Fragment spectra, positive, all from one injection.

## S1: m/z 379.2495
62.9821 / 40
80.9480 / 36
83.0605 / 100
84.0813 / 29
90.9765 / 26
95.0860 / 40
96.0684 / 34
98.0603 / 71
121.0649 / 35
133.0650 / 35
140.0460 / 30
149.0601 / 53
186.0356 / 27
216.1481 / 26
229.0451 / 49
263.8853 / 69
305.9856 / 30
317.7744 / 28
By mass alone: 140.0460 C5H6N3O2+, 121.0649 C8H9O+, 98.0603 C5H8NO+, 95.0860 C7H11+, 84.0813 C5H10N+, 83.0605 C4H7N2+. Possible markers: 84.0813 (lysine or pipecolate immonium). tR 14.0 min.

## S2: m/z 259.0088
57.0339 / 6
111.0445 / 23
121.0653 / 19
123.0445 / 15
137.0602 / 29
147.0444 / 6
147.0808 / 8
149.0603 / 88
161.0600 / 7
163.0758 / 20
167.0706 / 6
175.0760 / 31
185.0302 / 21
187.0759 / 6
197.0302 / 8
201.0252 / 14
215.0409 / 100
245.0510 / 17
By mass alone: 57.0339 C3H5O+. tR 14.2 min.

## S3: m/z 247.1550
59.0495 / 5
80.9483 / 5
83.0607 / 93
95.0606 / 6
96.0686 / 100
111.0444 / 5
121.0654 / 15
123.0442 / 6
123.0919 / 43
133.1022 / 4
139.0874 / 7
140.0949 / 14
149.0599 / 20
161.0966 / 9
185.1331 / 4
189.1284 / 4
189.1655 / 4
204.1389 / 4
By mass alone: 139.0874 C7H11N2O+, 123.0919 C7H11N2+, 95.0606 C5H7N2+, 83.0607 C4H7N2+. tR 14.2 min.

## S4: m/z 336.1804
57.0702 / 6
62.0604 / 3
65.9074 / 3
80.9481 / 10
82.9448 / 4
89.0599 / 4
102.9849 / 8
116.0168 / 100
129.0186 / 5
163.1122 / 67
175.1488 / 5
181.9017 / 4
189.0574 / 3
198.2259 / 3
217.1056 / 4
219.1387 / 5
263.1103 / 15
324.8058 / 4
By mass alone: 163.1122 C11H15O+, 57.0702 C4H9+. tR 14.4 min.

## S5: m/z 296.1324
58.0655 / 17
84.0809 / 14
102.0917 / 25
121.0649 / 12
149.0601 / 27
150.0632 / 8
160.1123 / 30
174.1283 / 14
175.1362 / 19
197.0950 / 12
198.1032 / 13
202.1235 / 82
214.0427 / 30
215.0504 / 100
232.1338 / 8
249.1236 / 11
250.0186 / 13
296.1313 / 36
By mass alone: 174.1283 C12H16N+, 160.1123 C11H14N+, 121.0649 C8H9O+, 102.0917 C5H12NO+, 84.0809 C5H10N+, 58.0655 C3H8N+. tR 14.6 min.

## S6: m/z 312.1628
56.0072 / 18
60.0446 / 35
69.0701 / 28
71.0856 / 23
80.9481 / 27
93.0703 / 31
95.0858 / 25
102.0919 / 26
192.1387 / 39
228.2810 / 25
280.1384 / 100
By mass alone: 102.0919 C5H12NO+, 95.0858 C7H11+, 93.0703 C7H9+, 71.0856 C5H11+, 69.0701 C5H9+, 60.0446 C2H6NO+. tR 14.9 min.

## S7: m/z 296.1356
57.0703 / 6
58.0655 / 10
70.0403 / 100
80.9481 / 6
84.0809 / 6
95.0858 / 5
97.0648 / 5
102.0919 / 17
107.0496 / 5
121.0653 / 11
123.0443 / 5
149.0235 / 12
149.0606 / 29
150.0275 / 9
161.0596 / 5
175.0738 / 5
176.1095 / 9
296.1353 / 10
By mass alone: 123.0443 C7H7O2+, 121.0653 C8H9O+, 107.0496 C7H7O+, 102.0919 C5H12NO+, 97.0648 C6H9O+, 95.0858 C7H11+, 84.0809 C5H10N+, 70.0403 C2H4N3+, 58.0655 C3H8N+, 57.0703 C4H9+. Candidate ion formulas, none certain: C12H18N5O4+ (score 0.11, explains 79%). tR 15.3 min.

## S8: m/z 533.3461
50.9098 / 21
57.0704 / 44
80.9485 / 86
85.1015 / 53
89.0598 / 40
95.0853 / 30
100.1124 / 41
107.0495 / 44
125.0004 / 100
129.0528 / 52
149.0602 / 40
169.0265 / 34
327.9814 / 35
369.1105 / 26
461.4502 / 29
By mass alone: 107.0495 C7H7O+, 100.1124 C6H14N+, 89.0598 C4H9O2+, 85.1015 C6H13+, 57.0704 C4H9+. Possible markers: 89.0598 (polyethylene glycol unit). tR 16.1 min.

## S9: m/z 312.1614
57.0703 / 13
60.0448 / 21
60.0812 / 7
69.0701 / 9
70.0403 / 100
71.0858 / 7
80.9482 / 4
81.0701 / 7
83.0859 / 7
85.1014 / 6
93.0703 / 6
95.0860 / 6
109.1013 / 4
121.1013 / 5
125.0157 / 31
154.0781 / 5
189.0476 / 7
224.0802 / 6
Ion formula probably C19H22NO3+. A better scan would help confirm this. tR 16.1 min.

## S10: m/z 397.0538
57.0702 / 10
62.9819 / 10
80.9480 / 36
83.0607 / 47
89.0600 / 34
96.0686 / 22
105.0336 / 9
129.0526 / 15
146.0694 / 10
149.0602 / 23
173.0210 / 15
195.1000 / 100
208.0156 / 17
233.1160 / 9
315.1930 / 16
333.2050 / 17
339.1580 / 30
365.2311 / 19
By mass alone: 105.0336 C7H5O+, 89.0600 C4H9O2+, 83.0607 C4H7N2+, 57.0702 C4H9+. Possible markers: 89.0600 (polyethylene glycol unit). tR 16.3 min.

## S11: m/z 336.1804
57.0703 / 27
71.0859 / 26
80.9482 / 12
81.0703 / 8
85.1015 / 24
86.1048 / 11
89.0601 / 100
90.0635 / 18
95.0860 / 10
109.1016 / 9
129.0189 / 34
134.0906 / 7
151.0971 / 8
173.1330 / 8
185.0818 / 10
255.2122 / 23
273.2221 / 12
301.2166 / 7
By mass alone: 173.1330 C13H17+, 151.0971 C6H15O4+, 129.0189 C5H5O4+, 109.1016 C8H13+, 95.0860 C7H11+, 89.0601 C4H9O2+, 85.1015 C6H13+, 81.0703 C6H9+, 71.0859 C5H11+, 57.0703 C4H9+. Possible markers: 89.0601 (polyethylene glycol unit). tR 18.1 min.

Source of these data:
Acquired on: Q Exactive
Preparation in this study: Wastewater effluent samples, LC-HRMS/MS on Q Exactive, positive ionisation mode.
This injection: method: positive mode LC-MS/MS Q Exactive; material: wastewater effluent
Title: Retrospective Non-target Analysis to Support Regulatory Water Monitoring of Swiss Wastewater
